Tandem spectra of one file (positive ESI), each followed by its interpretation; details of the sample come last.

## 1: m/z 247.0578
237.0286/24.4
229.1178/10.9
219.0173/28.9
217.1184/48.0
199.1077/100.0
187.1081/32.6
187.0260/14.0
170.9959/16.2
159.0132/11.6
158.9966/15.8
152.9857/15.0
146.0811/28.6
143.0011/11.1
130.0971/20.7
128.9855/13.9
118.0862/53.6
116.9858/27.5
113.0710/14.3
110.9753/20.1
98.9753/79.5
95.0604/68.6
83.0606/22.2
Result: By mass alone: 130.0971 C5H12N3O+, 118.0862 C5H12NO2+, 113.0710 C5H9N2O+, 95.0604 C5H7N2+, 83.0606 C4H7N2+. Observed at 0.3 min.

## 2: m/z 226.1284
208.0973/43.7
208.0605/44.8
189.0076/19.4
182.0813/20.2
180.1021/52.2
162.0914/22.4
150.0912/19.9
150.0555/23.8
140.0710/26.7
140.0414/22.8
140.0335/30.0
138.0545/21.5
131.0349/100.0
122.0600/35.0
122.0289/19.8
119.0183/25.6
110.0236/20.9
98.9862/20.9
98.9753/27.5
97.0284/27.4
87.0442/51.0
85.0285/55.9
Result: Best ion formula, uncertain: C8H20NO6+. Another ion of the same compound would help confirm this. Observed at 0.4 min.

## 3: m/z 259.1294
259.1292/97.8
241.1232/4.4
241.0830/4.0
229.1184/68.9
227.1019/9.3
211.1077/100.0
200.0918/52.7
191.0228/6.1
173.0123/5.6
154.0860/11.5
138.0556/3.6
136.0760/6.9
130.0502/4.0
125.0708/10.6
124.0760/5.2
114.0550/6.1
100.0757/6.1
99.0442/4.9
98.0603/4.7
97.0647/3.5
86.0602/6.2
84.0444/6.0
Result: Best ion formula, uncertain: C11H19N2O5+. Observed at 0.4 min.
Annotated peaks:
259.1292 precursor
229.1184 C10H17N2O4+ (loss of CH2O)
227.1019 C10H15N2O4+ (loss of CH4O)
211.1077 C10H15N2O3+ (loss of CH4O2)
200.0918 C9H14NO4+ (loss of C2H5NO)
154.0860 C8H12NO2+
136.0760 C8H10NO+
125.0708 C6H9N2O+
124.0760 C7H10NO+
114.0550 C5H8NO2+
100.0757 C5H10NO+
99.0442 C5H7O2+
98.0603 C5H8NO+
86.0602 C4H8NO+
84.0444 C4H6NO+

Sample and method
Species named by the depositors: Homo sapiens
Mass spectrometer: Q Exactive
Extract: ethanol
Material: surface swab
Setting: house
Title: Homechem LCMS data
MassIVE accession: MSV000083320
